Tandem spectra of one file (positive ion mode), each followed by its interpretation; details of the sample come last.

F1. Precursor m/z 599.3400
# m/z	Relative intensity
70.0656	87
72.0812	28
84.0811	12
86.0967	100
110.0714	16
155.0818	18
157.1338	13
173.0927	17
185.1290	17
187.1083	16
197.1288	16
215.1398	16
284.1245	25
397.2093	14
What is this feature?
Ion formula probably C27H47N6O9+. It comes off at 2.7 min.
Fragment ions: 397.2093 C18H29N4O6+; 284.1245 C12H18N3O5+; 215.1398 C10H19N2O3+; 197.1288 C10H17N2O2+; 187.1083 C8H15N2O3+; 185.1290 C9H17N2O2+; 173.0927 C7H13N2O3+; 157.1338 C8H17N2O+; 155.0818 C7H11N2O2+; 110.0714 C5H8N3+; 86.0967 C5H12N+; 84.0811 C5H10N+; 72.0812 C4H10N+; 70.0656 C4H8N+

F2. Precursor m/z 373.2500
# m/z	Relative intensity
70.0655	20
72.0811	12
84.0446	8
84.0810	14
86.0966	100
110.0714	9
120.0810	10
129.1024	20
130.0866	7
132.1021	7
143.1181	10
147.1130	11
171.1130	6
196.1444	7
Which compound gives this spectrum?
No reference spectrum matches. Formula candidates: C22H33N2O3+ 0.11. Small ions: 171.1130 C8H15N2O2+, 147.1130 C6H15N2O2+, 143.1181 C7H15N2O+, 132.1021 C6H14NO2+, 130.0866 C6H12NO2+, 120.0810 C8H10N+, 110.0714 C5H8N3+, 86.0966 C5H12N+, 84.0810 C5H10N+, 84.0446 C4H6NO+, 72.0811 C4H10N+, 70.0655 C4H8N+. Possible markers: 86.0966 (leucine or isoleucine immonium), 70.0655 (proline immonium). It comes off at 2.5 min.

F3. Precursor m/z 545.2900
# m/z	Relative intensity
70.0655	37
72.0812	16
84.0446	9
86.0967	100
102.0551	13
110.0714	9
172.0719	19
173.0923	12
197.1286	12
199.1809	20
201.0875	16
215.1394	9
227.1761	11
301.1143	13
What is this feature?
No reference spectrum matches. Formula: undetermined. Small ions: 173.0923 C7H13N2O3+, 172.0719 C6H10N3O3+, 110.0714 C5H8N3+, 102.0551 C4H8NO2+, 86.0967 C5H12N+, 84.0446 C4H6NO+, 72.0812 C4H10N+, 70.0655 C4H8N+. Possible markers: 86.0967 (leucine or isoleucine immonium), 70.0655 (proline immonium). It comes off at 2.7 min.

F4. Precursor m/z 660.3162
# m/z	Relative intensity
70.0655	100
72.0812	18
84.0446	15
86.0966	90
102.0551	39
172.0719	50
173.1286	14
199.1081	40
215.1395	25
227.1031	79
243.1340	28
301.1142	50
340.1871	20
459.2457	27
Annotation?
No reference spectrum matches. Formula candidates: C30H50N3O11S+ 0.14. Small ions: 172.0719 C6H10N3O3+, 102.0551 C4H8NO2+, 86.0966 C5H12N+, 84.0446 C4H6NO+, 72.0812 C4H10N+, 70.0655 C4H8N+. Possible markers: 86.0966 (leucine or isoleucine immonium), 70.0655 (proline immonium). It comes off at 2.6 min.

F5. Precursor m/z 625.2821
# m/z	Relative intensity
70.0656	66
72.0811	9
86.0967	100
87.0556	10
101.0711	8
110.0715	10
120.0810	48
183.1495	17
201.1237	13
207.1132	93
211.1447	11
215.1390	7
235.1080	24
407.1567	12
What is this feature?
Ion formula probably C27H41N6O11+. It comes off at 2.7 min.
Fragment ions: 235.1080 C12H15N2O3+; 215.1390 C10H19N2O3+; 211.1447 C11H19N2O2+; 207.1132 C11H15N2O2+; 201.1237 C9H17N2O3+; 183.1495 C10H19N2O+; 120.0810 C8H10N+; 110.0715 C5H8N3+; 101.0711 C4H9N2O+; 87.0556 C3H7N2O+; 86.0967 C5H12N+; 72.0811 C4H10N+; 70.0656 C4H8N+

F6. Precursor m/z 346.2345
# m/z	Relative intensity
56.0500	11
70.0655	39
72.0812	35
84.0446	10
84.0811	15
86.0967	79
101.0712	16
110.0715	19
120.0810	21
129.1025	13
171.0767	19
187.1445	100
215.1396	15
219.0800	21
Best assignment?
[M+H]+ of C16H31N3O5; a weak lead is Thr-Leu-Ile, CCC(C)C(NC(=O)C(CC(C)C)NC(=O)C(N)C(C)O)C(=O)O or something close to it. It comes off at 2.6 min.
Fragment ions: 215.1396 C10H19N2O3+; 187.1445 C9H19N2O2+; 171.0767 C7H11N2O3+; 120.0810 C8H10N+; 110.0715 C5H8N3+; 101.0712 C4H9N2O+; 86.0967 C5H12N+; 84.0811 C5H10N+; 84.0446 C4H6NO+; 72.0812 C4H10N+; 70.0655 C4H8N+; 56.0500 C3H6N+
Chance of each structure for C16H31N3O5 [M+H]+: Thr-Ile-Ile, CCC(C)C(NC(=O)C(NC(=O)C(N)C(C)O)C(C)CC)C(=O)O, p=0.18; Thr-Leu-Ile, CCC(C)C(NC(=O)C(CC(C)C)NC(=O)C(N)C(C)O)C(=O)O, p=0.05; Thr-Ile-Leu, CCC(C)C(NC(=O)C(N)C(C)O)C(=O)NC(CC(C)C)C(=O)O, p=0.04; other, p=0.73

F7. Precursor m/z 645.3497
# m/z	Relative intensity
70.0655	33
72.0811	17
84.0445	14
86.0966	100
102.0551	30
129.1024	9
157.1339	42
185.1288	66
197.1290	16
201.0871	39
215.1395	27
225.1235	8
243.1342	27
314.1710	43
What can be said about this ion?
C28H49N6O11+; most likely C28H48N6O11 as [M+H]+. No structure assigned. It comes off at 2.7 min.
Fragment ions: 314.1710 C14H24N3O5+; 243.1342 C11H19N2O4+; 225.1235 C11H17N2O3+; 215.1395 C10H19N2O3+; 201.0871 C8H13N2O4+; 197.1290 C10H17N2O2+; 185.1288 C9H17N2O2+; 157.1339 C8H17N2O+; 102.0551 C4H8NO2+; 86.0966 C5H12N+; 84.0445 C4H6NO+; 72.0811 C4H10N+; 70.0655 C4H8N+

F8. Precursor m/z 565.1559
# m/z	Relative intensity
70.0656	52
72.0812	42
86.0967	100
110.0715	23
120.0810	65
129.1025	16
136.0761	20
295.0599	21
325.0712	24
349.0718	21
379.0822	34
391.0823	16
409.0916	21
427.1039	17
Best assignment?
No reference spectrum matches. Formula: undetermined. Small ions: 136.0761 C8H10NO+, 120.0810 C8H10N+, 110.0715 C5H8N3+, 86.0967 C5H12N+, 72.0812 C4H10N+, 70.0656 C4H8N+. Possible markers: 136.0761 (tyrosine immonium), 120.0810 (phenylalanine immonium), 110.0715 (histidine immonium). It comes off at 2.7 min.

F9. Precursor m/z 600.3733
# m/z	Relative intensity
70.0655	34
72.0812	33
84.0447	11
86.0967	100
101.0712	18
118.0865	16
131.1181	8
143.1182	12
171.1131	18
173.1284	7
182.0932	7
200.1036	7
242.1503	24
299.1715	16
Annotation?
C27H50N7O8+; most likely C27H49N7O8 as [M+H]+. No structure assigned. It comes off at 2.7 min.
Fragment ions: 242.1503 C11H20N3O3+; 200.1036 C8H14N3O3+; 182.0932 C8H12N3O2+; 173.1284 C8H17N2O2+; 171.1131 C8H15N2O2+; 143.1182 C7H15N2O+; 131.1181 C6H15N2O+; 118.0865 C5H12NO2+; 101.0712 C4H9N2O+; 86.0967 C5H12N+; 84.0447 C4H6NO+; 72.0812 C4H10N+; 70.0655 C4H8N+

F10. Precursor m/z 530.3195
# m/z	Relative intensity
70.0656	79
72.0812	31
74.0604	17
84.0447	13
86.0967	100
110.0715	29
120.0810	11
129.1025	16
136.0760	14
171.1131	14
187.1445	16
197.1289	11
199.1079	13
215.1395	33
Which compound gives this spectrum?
C24H44N5O8+; most likely C24H43N5O8 as [M+H]+. No structure assigned. This scan alone may not settle the call. It comes off at 2.7 min.
Fragment ions: 215.1395 C10H19N2O3+; 199.1079 C9H15N2O3+; 197.1289 C10H17N2O2+; 187.1445 C9H19N2O2+; 171.1131 C8H15N2O2+; 136.0760 C8H10NO+; 120.0810 C8H10N+; 110.0715 C5H8N3+; 86.0967 C5H12N+; 84.0447 C4H6NO+; 74.0604 C3H8NO+; 72.0812 C4H10N+; 70.0656 C4H8N+

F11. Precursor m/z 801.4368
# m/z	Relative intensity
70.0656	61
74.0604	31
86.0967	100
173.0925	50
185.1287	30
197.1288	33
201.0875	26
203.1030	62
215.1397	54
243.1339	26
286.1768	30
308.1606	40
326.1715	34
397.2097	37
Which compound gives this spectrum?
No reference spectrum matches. Formula: undetermined. Small ions: 173.0925 C7H13N2O3+, 86.0967 C5H12N+, 74.0604 C3H8NO+, 70.0656 C4H8N+. Possible markers: 86.0967 (leucine or isoleucine immonium), 70.0656 (proline immonium). It comes off at 2.7 min.

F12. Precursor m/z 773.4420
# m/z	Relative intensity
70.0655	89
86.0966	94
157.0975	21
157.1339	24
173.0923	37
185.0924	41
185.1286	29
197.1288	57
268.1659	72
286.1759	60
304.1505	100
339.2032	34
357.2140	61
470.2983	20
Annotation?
Ion formula probably C34H61N8O12+. It comes off at 2.6 min.
Fragment ions: 304.1505 C12H22N3O6+; 286.1759 C13H24N3O4+; 268.1659 C13H22N3O3+; 197.1288 C10H17N2O2+; 185.1286 C9H17N2O2+; 185.0924 C8H13N2O3+; 173.0923 C7H13N2O3+; 157.1339 C8H17N2O+; 157.0975 C7H13N2O2+; 86.0966 C5H12N+; 70.0655 C4H8N+

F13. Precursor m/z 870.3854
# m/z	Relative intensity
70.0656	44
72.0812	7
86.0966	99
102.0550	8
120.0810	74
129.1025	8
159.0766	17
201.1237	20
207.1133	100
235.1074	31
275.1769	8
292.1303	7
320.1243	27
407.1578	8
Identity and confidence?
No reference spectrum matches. Formula: undetermined. Small ions: 159.0766 C6H11N2O3+, 120.0810 C8H10N+, 102.0550 C4H8NO2+, 86.0966 C5H12N+, 72.0812 C4H10N+, 70.0656 C4H8N+. Possible markers: 120.0810 (phenylalanine immonium), 86.0966 (leucine or isoleucine immonium), 70.0656 (proline immonium). It comes off at 2.7 min.

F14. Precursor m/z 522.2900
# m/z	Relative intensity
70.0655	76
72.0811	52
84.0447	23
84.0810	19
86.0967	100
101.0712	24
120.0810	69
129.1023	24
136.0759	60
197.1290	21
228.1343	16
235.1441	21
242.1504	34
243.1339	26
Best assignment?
Ion formula probably C25H40N5O7+. It comes off at 2.7 min.
Fragment ions: 243.1339 C11H19N2O4+; 242.1504 C11H20N3O3+; 235.1441 C13H19N2O2+; 228.1343 C10H18N3O3+; 197.1290 C10H17N2O2+; 136.0759 C8H10NO+; 120.0810 C8H10N+; 101.0712 C4H9N2O+; 86.0967 C5H12N+; 84.0810 C5H10N+; 84.0447 C4H6NO+; 72.0811 C4H10N+; 70.0655 C4H8N+

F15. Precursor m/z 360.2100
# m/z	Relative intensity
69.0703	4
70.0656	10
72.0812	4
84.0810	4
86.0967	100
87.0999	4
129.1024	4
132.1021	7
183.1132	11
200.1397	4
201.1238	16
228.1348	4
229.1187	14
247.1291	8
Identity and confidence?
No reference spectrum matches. Formula: undetermined. Small ions: 132.1021 C6H14NO2+, 86.0967 C5H12N+, 70.0656 C4H8N+. Possible markers: 86.0967 (leucine or isoleucine immonium). It comes off at 2.7 min.

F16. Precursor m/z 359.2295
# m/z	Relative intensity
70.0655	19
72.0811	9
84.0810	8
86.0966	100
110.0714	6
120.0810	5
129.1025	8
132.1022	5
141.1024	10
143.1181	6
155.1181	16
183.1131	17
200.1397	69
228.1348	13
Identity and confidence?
[M+H]+ of C16H30N4O5; a weak lead is Leu-Asn-Ile, CCC(C)C(NC(=O)C(CC(N)=O)NC(=O)C(N)CC(C)C)C(=O)O or something close to it. It comes off at 2.6 min.
Fragment ions: 228.1348 C10H18N3O3+; 200.1397 C9H18N3O2+; 183.1131 C9H15N2O2+; 155.1181 C8H15N2O+; 143.1181 C7H15N2O+; 141.1024 C7H13N2O+; 132.1022 C6H14NO2+; 120.0810 C8H10N+; 110.0714 C5H8N3+; 86.0966 C5H12N+; 84.0810 C5H10N+; 72.0811 C4H10N+; 70.0655 C4H8N+
Chance of each structure for C16H30N4O5 [M+H]+: Leu-Asn-Ile, CCC(C)C(NC(=O)C(CC(N)=O)NC(=O)C(N)CC(C)C)C(=O)O, p=0.17; Ile-Asn-Ile, CCC(C)C(N)C(=O)NC(CC(N)=O)C(=O)NC(C(=O)O)C(C)CC, p=0.12; Ile-Asn-Leu, CCC(C)C(N)C(=O)NC(CC(N)=O)C(=O)NC(CC(C)C)C(=O)O, p=0.07; Leu-Asn-Leu, CC(C)CC(N)C(=O)NC(CC(N)=O)C(=O)NC(CC(C)C)C(=O)O, p=0.06; other, p=0.58

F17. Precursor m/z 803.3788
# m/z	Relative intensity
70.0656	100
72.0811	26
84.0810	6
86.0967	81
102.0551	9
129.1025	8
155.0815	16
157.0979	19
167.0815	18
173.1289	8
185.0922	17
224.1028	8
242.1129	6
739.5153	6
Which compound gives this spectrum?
C33H55N8O15+; most likely C33H54N8O15 as [M+H]+. No structure assigned. It comes off at 2.7 min.
Fragment ions: 242.1129 C10H16N3O4+; 224.1028 C10H14N3O3+; 185.0922 C8H13N2O3+; 173.1289 C8H17N2O2+; 167.0815 C8H11N2O2+; 157.0979 C7H13N2O2+; 155.0815 C7H11N2O2+; 102.0551 C4H8NO2+; 86.0967 C5H12N+; 84.0810 C5H10N+; 72.0811 C4H10N+; 70.0656 C4H8N+

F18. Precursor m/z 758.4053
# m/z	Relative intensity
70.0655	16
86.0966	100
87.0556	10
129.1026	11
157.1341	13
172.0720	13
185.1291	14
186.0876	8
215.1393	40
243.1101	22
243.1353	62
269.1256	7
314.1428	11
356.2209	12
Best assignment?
C32H56N9O12+; most likely C32H55N9O12 as [M+H]+. No structure assigned. It comes off at 2.6 min.
Fragment ions: 314.1428 C7H20N7O7+; 215.1393 C10H19N2O3+; 186.0876 C7H12N3O3+; 185.1291 C9H17N2O2+; 172.0720 C6H10N3O3+; 157.1341 C8H17N2O+; 87.0556 C3H7N2O+; 86.0966 C5H12N+; 70.0655 C4H8N+

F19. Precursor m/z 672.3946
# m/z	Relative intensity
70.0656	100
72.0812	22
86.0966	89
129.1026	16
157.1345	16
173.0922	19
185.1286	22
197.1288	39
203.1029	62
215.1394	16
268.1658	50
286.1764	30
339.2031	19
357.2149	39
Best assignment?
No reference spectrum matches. Formula: undetermined. Small ions: 173.0922 C7H13N2O3+, 157.1345 C8H17N2O+, 86.0966 C5H12N+, 72.0812 C4H10N+, 70.0656 C4H8N+. Possible markers: 86.0966 (leucine or isoleucine immonium), 70.0656 (proline immonium). It comes off at 2.5 min.

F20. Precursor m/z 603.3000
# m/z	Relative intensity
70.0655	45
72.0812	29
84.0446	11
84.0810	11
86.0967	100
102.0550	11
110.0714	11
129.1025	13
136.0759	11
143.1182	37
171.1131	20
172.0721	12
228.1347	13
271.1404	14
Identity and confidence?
Ion formula probably C25H43N6O11+. It comes off at 2.6 min.
Fragment ions: 271.1404 C11H19N4O4+; 228.1347 C10H18N3O3+; 172.0721 C6H10N3O3+; 171.1131 C8H15N2O2+; 143.1182 C7H15N2O+; 136.0759 C8H10NO+; 110.0714 C5H8N3+; 102.0550 C4H8NO2+; 86.0967 C5H12N+; 84.0810 C5H10N+; 84.0446 C4H6NO+; 72.0812 C4H10N+; 70.0655 C4H8N+

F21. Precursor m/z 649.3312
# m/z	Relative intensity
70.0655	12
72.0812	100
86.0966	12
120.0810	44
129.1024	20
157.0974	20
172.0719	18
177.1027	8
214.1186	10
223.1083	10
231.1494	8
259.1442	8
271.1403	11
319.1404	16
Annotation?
C29H45N8O9+; most likely C29H44N8O9 as [M+H]+. No structure assigned. It comes off at 2.7 min.
Fragment ions: 259.1442 C15H19N2O2+; 231.1494 C14H19N2O+; 223.1083 C11H15N2O3+; 214.1186 C9H16N3O3+; 177.1027 C10H13N2O+; 172.0719 C6H10N3O3+; 157.0974 C7H13N2O2+; 120.0810 C8H10N+; 86.0966 C5H12N+; 72.0812 C4H10N+; 70.0655 C4H8N+

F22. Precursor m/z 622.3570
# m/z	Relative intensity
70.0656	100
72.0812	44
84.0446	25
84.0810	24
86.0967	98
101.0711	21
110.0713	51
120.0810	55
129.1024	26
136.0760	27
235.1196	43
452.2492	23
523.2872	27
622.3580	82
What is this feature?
Ion formula probably C29H48N7O8+. This ion alone may not settle the call. It comes off at 2.7 min.
Fragment ions: 622.3580 C29H48N7O8+ precursor; 523.2872 C24H39N6O7+; 452.2492 C21H34N5O6+; 235.1196 C11H15N4O2+; 136.0760 C8H10NO+; 120.0810 C8H10N+; 110.0713 C5H8N3+; 101.0711 C4H9N2O+; 86.0967 C5H12N+; 84.0810 C5H10N+; 84.0446 C4H6NO+; 72.0812 C4H10N+; 70.0656 C4H8N+

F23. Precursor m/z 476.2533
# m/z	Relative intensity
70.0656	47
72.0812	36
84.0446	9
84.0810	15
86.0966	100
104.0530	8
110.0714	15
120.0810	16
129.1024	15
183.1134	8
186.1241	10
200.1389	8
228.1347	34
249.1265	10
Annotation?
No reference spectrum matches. Formula: undetermined. Small ions: 120.0810 C8H10N+, 110.0714 C5H8N3+, 86.0966 C5H12N+, 84.0810 C5H10N+, 84.0446 C4H6NO+, 72.0812 C4H10N+, 70.0656 C4H8N+. Possible markers: 120.0810 (phenylalanine immonium), 86.0966 (leucine or isoleucine immonium), 84.0810 (lysine or pipecolate immonium). It comes off at 2.6 min.

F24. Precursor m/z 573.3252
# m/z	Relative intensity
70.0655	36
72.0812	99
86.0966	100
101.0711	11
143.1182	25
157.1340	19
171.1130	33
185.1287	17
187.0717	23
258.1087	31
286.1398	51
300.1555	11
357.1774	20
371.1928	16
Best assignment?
Ion formula probably C25H45N6O9+. This scan alone may not settle the call. It comes off at 2.6 min.
Fragment ions: 371.1928 C16H27N4O6+; 357.1774 C15H25N4O6+; 300.1555 C13H22N3O5+; 286.1398 C12H20N3O5+; 258.1087 C10H16N3O5+; 187.0717 C7H11N2O4+; 185.1287 C9H17N2O2+; 171.1130 C8H15N2O2+; 157.1340 C8H17N2O+; 143.1182 C7H15N2O+; 101.0711 C4H9N2O+; 86.0966 C5H12N+; 72.0812 C4H10N+; 70.0655 C4H8N+

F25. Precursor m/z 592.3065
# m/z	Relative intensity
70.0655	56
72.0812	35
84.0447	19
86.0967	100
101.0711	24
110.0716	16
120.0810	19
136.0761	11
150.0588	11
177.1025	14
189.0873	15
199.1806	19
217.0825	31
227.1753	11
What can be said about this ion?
Ion formula probably C25H43N7NaO8+. This ion alone may not settle the call. It comes off at 2.7 min.
Fragment ions: 227.1753 C12H23N2O2+; 217.0825 C8H13N2O5+; 199.1806 C11H23N2O+; 189.0873 C7H13N2O4+; 177.1025 C10H13N2O+; 136.0761 C8H10NO+; 120.0810 C8H10N+; 110.0716 C5H8N3+; 101.0711 C4H9N2O+; 86.0967 C5H12N+; 84.0447 C4H6NO+; 72.0812 C4H10N+; 70.0655 C4H8N+

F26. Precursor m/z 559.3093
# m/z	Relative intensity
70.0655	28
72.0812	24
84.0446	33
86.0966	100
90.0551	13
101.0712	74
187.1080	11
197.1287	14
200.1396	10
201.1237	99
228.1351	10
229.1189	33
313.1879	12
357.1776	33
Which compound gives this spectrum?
C24H43N6O9+; most likely C24H42N6O9 as [M+H]+. No structure assigned. It comes off at 2.7 min.
Fragment ions: 357.1776 C15H25N4O6+; 313.1879 C14H25N4O4+; 228.1351 C10H18N3O3+; 201.1237 C9H17N2O3+; 200.1396 C9H18N3O2+; 197.1287 C10H17N2O2+; 187.1080 C8H15N2O3+; 101.0712 C4H9N2O+; 90.0551 C3H8NO2+; 86.0966 C5H12N+; 84.0446 C4H6NO+; 72.0812 C4H10N+; 70.0655 C4H8N+
Chance of each structure for C24H42N6O9 [M+H]+: CC(C)CC(NC(=O)C(N)CC(=O)O)C(=O)NC(CCC(N)=O)C(=O)NC(CC(C)C)C(=O)NC(C)C(=O)O (in silico), p=0.10; other, p=0.90

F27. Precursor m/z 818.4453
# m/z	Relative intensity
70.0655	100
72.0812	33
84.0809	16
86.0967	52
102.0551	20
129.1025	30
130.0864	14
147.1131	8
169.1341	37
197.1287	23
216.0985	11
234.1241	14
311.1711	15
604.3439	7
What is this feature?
[M+H]+ of C38H59N9O11; a weak lead is CC(C)C(N)C(=O)NC(CC(=O)O)C(=O)N1CCCC1C(=O)NC(C(=O)NC(CC(N)=O)C(=O)NC(Cc1ccccc1)C(=O)NC(CCCCN)C(=O)O)C(C)C or something close to it. It comes off at 2.6 min.
Fragment ions: 234.1241 C12H16N3O2+; 216.0985 C8H14N3O4+; 197.1287 C10H17N2O2+; 169.1341 C9H17N2O+; 147.1131 C6H15N2O2+; 130.0864 C6H12NO2+; 102.0551 C4H8NO2+; 86.0967 C5H12N+; 84.0809 C5H10N+; 72.0812 C4H10N+; 70.0655 C4H8N+
Chance of each structure for C38H59N9O11 [M+H]+: CC(C)C(N)C(=O)NC(CC(=O)O)C(=O)N1CCCC1C(=O)NC(C(=O)NC(CC(N)=O)C(=O)NC(Cc1ccccc1)C(=O)NC(CCCCN)C(=O)O)C(C)C, p=0.59; other, p=0.41

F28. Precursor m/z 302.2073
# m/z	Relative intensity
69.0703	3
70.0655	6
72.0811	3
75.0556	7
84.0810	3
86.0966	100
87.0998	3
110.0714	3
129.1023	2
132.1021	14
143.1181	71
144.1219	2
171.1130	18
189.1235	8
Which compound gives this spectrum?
[M+H]+ of C14H27N3O4; a weak lead is Gly-Leu-Ile, CCC(C)C(NC(=O)C(CC(C)C)NC(=O)CN)C(=O)O or something close to it. It comes off at 2.6 min.
Fragment ions: 189.1235 C8H17N2O3+; 171.1130 C8H15N2O2+; 143.1181 C7H15N2O+; 132.1021 C6H14NO2+; 86.0966 C5H12N+; 75.0556 C2H7N2O+; 70.0655 C4H8N+
Chance of each structure for C14H27N3O4 [M+H]+: Gly-Ile-Ile, CCC(C)C(NC(=O)C(NC(=O)CN)C(C)CC)C(=O)O, p=0.17; Gly-Leu-Ile, CCC(C)C(NC(=O)C(CC(C)C)NC(=O)CN)C(=O)O, p=0.05; Gly-Ile-Leu, CCC(C)C(NC(=O)CN)C(=O)NC(CC(C)C)C(=O)O, p=0.04; other, p=0.74

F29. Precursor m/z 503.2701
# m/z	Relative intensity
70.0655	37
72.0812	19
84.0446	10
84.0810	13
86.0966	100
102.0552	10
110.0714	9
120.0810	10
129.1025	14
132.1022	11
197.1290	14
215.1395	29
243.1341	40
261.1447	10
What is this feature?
C22H39N4O9+; most likely C22H38N4O9 as [M+H]+. No structure assigned. It comes off at 2.6 min.
Fragment ions: 261.1447 C11H21N2O5+; 243.1341 C11H19N2O4+; 215.1395 C10H19N2O3+; 197.1290 C10H17N2O2+; 132.1022 C6H14NO2+; 120.0810 C8H10N+; 110.0714 C5H8N3+; 102.0552 C4H8NO2+; 86.0966 C5H12N+; 84.0810 C5H10N+; 84.0446 C4H6NO+; 72.0812 C4H10N+; 70.0655 C4H8N+
Chance of each structure for C22H38N4O9 [M+H]+: CC(C)CC(N)C(=O)NC(CCC(=O)O)C(=O)NC(CCC(=O)O)C(=O)NC(CC(C)C)C(=O)O, p=0.13; other, p=0.87

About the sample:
Source: Mus musculus
Mass spectrometer: Q Exactive
Preparation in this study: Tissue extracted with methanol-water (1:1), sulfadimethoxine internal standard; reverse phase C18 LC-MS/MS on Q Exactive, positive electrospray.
Extract: methanol-water (1:1)
Method: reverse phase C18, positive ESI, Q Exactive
Dataset: ABX 3D Mouse Plates 1-16
